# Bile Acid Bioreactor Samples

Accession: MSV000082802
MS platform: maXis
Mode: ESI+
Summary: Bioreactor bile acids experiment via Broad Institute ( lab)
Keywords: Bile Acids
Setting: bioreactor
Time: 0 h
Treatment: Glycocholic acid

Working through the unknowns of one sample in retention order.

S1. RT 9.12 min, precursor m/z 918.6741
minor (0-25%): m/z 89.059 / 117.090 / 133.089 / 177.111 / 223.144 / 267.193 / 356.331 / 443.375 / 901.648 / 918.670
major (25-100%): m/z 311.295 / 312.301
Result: Tentatively CCCCCCCCCCCCCCCCCC(=O)OCCOCCOCCOCCOCCOCCOCCOCCOCCOCCOCCOCCOCCOCCO or a related isomer (C46H92O16, [M+NH4]+). Estimated probability 0.68.
Candidates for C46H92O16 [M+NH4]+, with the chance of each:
- CCCCCCCCCCCCCCCCCC(=O)OCCOCCOCCOCCOCCOCCOCCOCCOCCOCCOCCOCCOCCOCCO (0.68)
- not listed (0.32)
Peak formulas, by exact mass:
- 918.670 C46H96NO16+ precursor
- 901.648 C46H93O16+ (loss of NH3)
- 443.375 C26H51O5+
- 311.295 C20H39O2+
- 267.193 C16H27O3+
- 177.111 C8H17O4+
- 117.090 C6H13O2+
- 89.059 C4H9O2+

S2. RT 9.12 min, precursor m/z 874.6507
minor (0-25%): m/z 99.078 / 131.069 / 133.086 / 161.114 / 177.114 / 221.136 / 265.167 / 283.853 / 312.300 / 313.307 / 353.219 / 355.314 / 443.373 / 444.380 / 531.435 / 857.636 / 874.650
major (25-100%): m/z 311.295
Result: C44H92NO15+; most likely C44H88O15 as [M+NH4]+. No structure assigned. A better scan would help confirm this. Estimated probability 0.79.
Candidates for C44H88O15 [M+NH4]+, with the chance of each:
- CCCCCCCCCCCCCCCCCC(=O)OCCOCCOCCOCCOCCOCCOCCOCCOCCOCCOCCOCCOCCO (in silico) (0.16)
- not listed (0.84)
Peak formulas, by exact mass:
- 874.650 C44H92NO15+ precursor
- 311.295 C20H39O2+
- 221.136 C10H21O5+
- 177.114 C8H17O4+
- 133.086 C6H13O3+

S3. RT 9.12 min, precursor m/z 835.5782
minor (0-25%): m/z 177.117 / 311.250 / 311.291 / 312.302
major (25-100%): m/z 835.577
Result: Composition C42H84NaO14+; not identified further. This ion alone may not settle the call.

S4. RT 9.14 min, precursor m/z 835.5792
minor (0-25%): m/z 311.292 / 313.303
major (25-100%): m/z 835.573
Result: Tentatively CCCCCCCCCCCCCCCCCC(=O)OCCOCCOCCOCCOCCOCCOCCOCCOCCOCCOCCOCCO or a related isomer (C42H84O14, [M+Na]+). This ion alone may not settle the call. Estimated probability 0.68.
Peak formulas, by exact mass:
- 835.573 C42H84NaO14+ precursor
- 311.292 C20H39O2+

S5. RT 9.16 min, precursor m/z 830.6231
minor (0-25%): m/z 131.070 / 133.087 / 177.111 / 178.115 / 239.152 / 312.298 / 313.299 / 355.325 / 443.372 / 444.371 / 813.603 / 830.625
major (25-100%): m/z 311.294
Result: Likely CCCCCCCCCCCCCCCCCC(=O)OCCOCCOCCOCCOCCOCCOCCOCCOCCOCCOCCOCCO or a close isomer (C42H84O14, [M+NH4]+). Class: Fatty Acyls. Estimated probability 0.71.
Candidates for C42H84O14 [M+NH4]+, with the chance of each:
- CCCCCCCCCCCCCCCCCC(=O)OCCOCCOCCOCCOCCOCCOCCOCCOCCOCCOCCOCCO (0.71)
- not listed (0.29)
Peak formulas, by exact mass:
- 830.625 C42H88NO14+ precursor
- 311.294 C20H39O2+
- 177.111 C8H17O4+
- 133.087 C6H13O3+

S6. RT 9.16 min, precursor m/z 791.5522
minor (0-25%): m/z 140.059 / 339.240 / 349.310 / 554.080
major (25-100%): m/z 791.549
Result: Tentatively CCCCCCCCCCCCCCCCCC(=O)OCCOCCOCCOCCOCCOCCOCCOCCOCCOCCOCCO or a related isomer (C40H80O13, [M+Na]+). This ion alone may not settle the call. Estimated probability 0.62.
Peak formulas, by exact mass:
- 791.549 C40H80NaO13+ precursor
- 339.240 C16H35O7+

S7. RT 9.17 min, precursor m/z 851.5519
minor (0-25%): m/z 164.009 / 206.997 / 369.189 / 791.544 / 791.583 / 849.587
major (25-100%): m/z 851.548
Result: Composition C42H84KO14+; not identified further. This ion alone may not settle the call.

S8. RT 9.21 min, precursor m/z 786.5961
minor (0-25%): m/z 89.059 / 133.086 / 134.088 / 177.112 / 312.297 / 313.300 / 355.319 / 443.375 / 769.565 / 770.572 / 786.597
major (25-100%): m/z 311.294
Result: Tentatively CCCCCCCCCCCCCCCCCC(=O)OCCOCCOCCOCCOCCOCCOCCOCCOCCOCCOCCO or a related isomer (C40H80O13, [M+NH4]+). Estimated probability 0.67.
Candidates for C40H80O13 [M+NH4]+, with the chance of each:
- CCCCCCCCCCCCCCCCCC(=O)OCCOCCOCCOCCOCCOCCOCCOCCOCCOCCOCCO (0.67)
- not listed (0.33)
Peak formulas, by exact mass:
- 786.597 C40H84NO13+ precursor
- 311.294 C20H39O2+
- 177.112 C8H17O4+
- 133.086 C6H13O3+
